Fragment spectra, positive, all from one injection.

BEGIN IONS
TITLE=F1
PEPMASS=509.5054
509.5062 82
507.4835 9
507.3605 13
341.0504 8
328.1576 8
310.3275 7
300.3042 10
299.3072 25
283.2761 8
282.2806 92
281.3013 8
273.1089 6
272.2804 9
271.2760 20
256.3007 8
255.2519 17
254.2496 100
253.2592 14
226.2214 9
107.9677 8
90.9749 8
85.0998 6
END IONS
Tentative composition C32H65N2O2+. A better scan would help confirm this. RT 9.8 min.

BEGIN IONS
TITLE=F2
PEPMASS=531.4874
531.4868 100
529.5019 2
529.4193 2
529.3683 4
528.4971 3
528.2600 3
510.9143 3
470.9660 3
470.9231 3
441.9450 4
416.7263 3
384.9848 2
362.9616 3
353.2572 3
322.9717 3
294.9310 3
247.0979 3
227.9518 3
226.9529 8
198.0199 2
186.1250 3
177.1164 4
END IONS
Tentative composition C32H64N2NaO2+. Another ion of the same compound would help confirm this. RT 9.8 min.

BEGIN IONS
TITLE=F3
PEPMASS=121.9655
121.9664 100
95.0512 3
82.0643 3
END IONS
Reads as inorganic or metal-containing ion. A better scan would help confirm this. RT 9.8 min.

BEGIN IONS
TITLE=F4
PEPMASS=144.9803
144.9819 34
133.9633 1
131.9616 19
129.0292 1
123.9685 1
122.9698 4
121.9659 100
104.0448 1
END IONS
Reads as inorganic or metal-containing ion. RT 9.9 min.

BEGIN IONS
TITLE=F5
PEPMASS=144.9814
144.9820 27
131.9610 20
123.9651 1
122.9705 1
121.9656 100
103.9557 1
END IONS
Reads as inorganic or metal-containing ion. RT 9.9 min.

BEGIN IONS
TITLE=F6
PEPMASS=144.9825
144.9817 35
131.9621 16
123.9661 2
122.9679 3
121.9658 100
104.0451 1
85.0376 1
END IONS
Reads as inorganic or metal-containing ion. RT 10.0 min.

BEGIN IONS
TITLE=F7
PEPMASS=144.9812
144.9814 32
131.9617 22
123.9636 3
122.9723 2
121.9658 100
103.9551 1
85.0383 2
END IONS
Reads as inorganic or metal-containing ion. RT 10.0 min.

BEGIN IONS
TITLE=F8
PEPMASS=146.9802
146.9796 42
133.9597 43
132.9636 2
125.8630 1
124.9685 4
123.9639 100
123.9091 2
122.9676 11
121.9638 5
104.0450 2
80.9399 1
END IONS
Tentative composition C5H2N2NaS+. The selected precursor is its M+2 isotope peak. RT 10.1 min.

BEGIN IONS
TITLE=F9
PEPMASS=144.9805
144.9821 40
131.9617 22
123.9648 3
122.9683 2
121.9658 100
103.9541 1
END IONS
Reads as inorganic or metal-containing ion. RT 10.1 min.

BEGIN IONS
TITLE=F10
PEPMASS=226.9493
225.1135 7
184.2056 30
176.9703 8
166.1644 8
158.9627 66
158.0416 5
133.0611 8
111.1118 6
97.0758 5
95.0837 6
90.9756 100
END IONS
Reads as inorganic or metal-containing ion. A better scan would help confirm this. RT 10.1 min.

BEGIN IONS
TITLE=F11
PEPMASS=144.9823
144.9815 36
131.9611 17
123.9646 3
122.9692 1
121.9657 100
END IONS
Reads as inorganic or metal-containing ion. RT 10.2 min.

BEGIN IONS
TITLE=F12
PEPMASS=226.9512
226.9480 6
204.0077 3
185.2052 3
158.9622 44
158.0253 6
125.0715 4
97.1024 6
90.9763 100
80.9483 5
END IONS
Likely salt cluster ion: C3HO4F3Na3+. RT 10.2 min.

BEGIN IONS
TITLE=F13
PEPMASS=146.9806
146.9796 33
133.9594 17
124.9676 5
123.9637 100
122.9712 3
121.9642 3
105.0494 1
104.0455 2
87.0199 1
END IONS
Reads as inorganic or metal-containing ion. RT 10.2 min.

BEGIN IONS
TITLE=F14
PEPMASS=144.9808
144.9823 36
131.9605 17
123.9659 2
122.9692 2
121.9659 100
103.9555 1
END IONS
Reads as inorganic or metal-containing ion. RT 10.2 min.

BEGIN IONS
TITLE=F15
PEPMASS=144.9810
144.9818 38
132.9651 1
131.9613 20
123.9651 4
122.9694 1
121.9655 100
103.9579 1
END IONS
Reads as inorganic or metal-containing ion. RT 10.3 min.

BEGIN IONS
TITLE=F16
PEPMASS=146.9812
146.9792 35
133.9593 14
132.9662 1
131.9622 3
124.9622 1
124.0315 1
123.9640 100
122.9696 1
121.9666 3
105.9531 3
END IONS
Reads as inorganic or metal-containing ion. RT 10.4 min.

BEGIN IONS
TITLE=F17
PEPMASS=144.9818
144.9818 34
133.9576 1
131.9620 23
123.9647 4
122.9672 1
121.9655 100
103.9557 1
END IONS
Reads as inorganic or metal-containing ion. RT 10.4 min.

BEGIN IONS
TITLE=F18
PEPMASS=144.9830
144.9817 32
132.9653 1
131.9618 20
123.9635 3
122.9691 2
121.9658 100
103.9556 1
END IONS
Reads as inorganic or metal-containing ion. RT 10.4 min.

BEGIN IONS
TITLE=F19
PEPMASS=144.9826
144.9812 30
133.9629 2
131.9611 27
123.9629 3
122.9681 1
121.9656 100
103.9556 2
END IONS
Reads as inorganic or metal-containing ion. RT 10.5 min.

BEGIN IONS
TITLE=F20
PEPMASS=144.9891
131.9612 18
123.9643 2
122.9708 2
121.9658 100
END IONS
Reads as inorganic or metal-containing ion. RT 10.5 min.

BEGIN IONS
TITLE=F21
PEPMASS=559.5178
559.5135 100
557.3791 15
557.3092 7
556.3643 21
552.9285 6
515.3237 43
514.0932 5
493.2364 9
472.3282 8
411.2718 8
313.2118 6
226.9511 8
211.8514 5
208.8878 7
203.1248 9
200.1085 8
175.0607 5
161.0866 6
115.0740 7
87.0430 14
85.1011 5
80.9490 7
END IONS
Tentative composition C34H68N2NaO2+. Another ion of the same compound would help confirm this. RT 10.5 min.

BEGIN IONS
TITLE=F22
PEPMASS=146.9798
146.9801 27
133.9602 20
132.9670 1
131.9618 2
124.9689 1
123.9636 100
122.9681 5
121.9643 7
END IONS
Reads as inorganic or metal-containing ion. RT 10.5 min.

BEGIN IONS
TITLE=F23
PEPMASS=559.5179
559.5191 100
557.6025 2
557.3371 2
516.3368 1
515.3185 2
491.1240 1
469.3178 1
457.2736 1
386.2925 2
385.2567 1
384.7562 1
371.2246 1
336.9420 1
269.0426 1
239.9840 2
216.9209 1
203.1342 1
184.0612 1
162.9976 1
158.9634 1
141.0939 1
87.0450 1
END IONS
Tentative composition C34H68N2NaO2+. Another ion of the same compound would help confirm this. RT 10.5 min.

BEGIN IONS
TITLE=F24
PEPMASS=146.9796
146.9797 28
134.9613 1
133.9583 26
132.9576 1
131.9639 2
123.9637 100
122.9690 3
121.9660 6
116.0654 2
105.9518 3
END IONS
Reads as inorganic or metal-containing ion. RT 10.5 min.

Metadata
Acquired on: maXis
Study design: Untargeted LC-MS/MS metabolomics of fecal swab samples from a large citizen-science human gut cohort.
Run type: blank
Data set: AmericanGut3K dataset
Accession: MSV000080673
